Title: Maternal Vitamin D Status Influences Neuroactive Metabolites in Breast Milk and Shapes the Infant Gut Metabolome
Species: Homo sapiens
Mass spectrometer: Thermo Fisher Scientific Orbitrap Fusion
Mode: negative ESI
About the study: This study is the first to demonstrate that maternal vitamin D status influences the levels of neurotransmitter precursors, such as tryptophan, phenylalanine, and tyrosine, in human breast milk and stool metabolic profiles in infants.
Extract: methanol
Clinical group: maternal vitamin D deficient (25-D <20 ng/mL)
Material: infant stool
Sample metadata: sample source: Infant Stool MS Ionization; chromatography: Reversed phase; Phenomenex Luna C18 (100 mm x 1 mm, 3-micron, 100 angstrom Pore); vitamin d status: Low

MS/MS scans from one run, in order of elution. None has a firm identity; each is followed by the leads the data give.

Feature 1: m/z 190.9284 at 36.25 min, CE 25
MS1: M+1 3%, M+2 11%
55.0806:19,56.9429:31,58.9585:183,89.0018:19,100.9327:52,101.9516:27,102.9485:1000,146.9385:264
Reads as inorganic or metal-containing ion. Confidence 0.80.

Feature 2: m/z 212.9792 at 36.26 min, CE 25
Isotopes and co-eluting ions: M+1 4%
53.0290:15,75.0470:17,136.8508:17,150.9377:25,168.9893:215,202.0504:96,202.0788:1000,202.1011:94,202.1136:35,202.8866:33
Ion formula C4F7O2-; adduct and structure open. Much of the strong signal is not assigned to this ion.

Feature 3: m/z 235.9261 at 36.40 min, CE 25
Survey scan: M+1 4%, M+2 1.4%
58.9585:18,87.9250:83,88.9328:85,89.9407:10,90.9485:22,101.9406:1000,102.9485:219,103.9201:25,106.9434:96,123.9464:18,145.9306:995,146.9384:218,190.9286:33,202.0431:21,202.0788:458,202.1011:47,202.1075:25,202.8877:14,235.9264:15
Reads as inorganic or metal-containing ion. Confidence 0.80.

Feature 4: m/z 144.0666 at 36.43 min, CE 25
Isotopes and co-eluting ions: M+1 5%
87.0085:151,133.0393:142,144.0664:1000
C6H10NO3-; most likely C6H11NO3 as [M-H]-. No structure assigned. A better scan would help confirm this. Confidence 0.74.
Annotated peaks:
- 87.0085: C3H3O3-
- 144.0664: C6H10NO3- (precursor)

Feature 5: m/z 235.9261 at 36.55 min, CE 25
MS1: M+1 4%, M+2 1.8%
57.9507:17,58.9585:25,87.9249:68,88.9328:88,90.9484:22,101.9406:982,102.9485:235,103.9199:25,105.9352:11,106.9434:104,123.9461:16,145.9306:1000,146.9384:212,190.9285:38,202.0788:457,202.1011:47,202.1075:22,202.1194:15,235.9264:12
Reads as inorganic or metal-containing ion. Confidence 0.80.

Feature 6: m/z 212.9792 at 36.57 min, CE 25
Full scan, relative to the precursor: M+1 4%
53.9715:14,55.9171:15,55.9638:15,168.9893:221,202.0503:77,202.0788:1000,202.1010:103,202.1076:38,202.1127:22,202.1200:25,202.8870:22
Ion formula C4F7O2-; adduct and structure open. Much of the strong signal is not assigned to this ion.

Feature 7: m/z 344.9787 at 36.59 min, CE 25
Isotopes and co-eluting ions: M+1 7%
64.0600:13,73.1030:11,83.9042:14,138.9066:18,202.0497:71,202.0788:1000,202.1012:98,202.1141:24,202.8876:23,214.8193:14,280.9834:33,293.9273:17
Formula candidates: C16H11BrClN2-, score 0.19.

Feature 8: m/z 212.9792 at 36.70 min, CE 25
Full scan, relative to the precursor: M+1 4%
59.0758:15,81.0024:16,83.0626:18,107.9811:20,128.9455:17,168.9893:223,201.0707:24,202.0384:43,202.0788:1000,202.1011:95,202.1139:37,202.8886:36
Ion formula C4F7O2-; adduct and structure open. Much of the strong signal is not assigned to this ion.

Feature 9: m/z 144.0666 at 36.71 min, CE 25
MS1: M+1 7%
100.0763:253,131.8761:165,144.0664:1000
Ion formula C6H10NO3-; adduct and structure open. A better scan would help confirm this. Confidence 0.93.
Chance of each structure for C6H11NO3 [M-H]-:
- 4-acetamidobutanoate, CC(=O)NCCCC(=O)O (16%)
- not listed (84%)
Annotated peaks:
- 100.0763: C5H10NO-
- 144.0664: C6H10NO3- (precursor)

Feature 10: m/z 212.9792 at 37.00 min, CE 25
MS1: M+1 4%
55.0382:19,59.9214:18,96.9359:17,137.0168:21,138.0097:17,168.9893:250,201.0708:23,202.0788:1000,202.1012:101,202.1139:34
Ion formula C4F7O2-; adduct and structure open. Much of the strong signal is not assigned to this ion.

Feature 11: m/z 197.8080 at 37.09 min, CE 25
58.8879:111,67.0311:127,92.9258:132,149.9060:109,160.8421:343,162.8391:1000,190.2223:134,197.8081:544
Reads as inorganic or metal-containing ion. Confidence 0.65.

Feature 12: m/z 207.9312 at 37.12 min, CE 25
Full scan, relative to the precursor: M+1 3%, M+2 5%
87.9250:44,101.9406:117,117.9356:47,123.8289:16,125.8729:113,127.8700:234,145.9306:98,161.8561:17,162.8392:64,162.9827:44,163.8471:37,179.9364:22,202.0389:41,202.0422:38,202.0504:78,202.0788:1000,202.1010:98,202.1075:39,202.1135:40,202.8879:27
Reads as inorganic or metal-containing ion. A better scan would help confirm this. Confidence 0.78.

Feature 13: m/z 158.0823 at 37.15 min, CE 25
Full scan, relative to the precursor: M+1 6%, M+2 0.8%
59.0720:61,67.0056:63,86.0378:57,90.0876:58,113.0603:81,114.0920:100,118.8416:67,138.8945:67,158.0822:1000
Tentative composition C7H12NO3-. Confidence 0.73.
Chance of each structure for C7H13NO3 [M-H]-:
- 2-(2,2-dimethylpropanoylamino)acetic acid, CC(C)(C)C(=O)NCC(=O)O (10%)
- not listed (90%)
Annotated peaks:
- 67.0056: C3HNO-•
- 113.0603: C6H9O2-
- 114.0920: C6H12NO-
- 158.0822: C7H12NO3- (precursor)

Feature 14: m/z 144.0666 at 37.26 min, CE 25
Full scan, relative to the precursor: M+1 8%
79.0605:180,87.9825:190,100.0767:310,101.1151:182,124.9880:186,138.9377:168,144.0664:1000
Ion formula C6H10NO3-; adduct and structure open.

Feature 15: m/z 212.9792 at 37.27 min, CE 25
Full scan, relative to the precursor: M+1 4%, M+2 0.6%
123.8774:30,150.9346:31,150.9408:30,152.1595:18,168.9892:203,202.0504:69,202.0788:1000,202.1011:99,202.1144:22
Ion formula C4F7O2-; adduct and structure open. Much of the strong signal is not assigned to this ion.

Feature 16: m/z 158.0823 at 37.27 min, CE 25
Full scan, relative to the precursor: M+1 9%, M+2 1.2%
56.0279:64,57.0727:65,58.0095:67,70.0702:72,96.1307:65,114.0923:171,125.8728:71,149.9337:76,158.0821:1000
Tentative composition C7H12NO3-.

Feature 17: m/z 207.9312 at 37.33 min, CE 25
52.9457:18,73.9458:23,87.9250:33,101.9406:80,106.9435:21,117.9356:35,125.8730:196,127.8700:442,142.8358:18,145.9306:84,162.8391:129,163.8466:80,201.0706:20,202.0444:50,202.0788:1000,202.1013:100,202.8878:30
Reads as inorganic or metal-containing ion. Confidence 0.80. The spectrum may be mixed.

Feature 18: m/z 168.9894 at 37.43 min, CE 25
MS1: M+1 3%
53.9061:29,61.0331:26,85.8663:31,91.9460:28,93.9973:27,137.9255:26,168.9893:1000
Reads as inorganic or metal-containing ion. Confidence 0.65.

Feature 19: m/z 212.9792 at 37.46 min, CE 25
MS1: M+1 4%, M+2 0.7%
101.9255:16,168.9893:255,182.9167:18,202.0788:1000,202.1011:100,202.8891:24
Ion formula C4F7O2-; adduct and structure open. Much of the strong signal is not assigned to this ion.

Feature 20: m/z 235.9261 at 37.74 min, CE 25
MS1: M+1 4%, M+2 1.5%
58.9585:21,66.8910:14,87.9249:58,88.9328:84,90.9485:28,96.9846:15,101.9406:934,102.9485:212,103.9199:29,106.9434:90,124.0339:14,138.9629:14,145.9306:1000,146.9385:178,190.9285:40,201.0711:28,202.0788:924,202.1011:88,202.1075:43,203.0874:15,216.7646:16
Reads as inorganic or metal-containing ion. Confidence 0.80.

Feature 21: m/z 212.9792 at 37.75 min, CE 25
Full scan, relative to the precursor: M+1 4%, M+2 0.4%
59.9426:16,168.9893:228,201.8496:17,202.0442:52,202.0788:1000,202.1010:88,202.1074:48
Ion formula C4F7O2-; adduct and structure open. Much of the strong signal is not assigned to this ion.

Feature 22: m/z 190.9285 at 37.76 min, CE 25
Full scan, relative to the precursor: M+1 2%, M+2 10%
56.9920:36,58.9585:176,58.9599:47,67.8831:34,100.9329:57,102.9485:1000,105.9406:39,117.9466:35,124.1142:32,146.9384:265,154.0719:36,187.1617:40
Reads as inorganic or metal-containing ion. Confidence 0.80.
